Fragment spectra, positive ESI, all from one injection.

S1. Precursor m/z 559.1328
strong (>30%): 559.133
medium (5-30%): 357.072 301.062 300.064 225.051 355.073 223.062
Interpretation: Reads as siloxane background ion. A better scan would help confirm this. Confidence 0.93. tR 8.5 min.

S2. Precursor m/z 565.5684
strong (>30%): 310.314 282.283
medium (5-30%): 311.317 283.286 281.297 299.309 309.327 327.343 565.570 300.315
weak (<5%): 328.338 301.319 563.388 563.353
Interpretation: Best ion formula, uncertain: C36H73N2O2+. This spectrum alone may not be enough to confirm it. Much of the strong signal is not assigned to this ion. tR 9.4 min.

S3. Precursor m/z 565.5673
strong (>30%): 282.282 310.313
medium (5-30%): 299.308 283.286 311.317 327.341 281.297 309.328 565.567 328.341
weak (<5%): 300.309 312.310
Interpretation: Best ion formula, uncertain: C36H73N2O2+. This spectrum alone may not be enough to confirm it. tR 9.4 min.

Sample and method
Instrument: impact
Sample metadata: run type: blank; method: C18 RP-UHPLC, Bruker Maxis Impact, positive mode LC-MS/MS
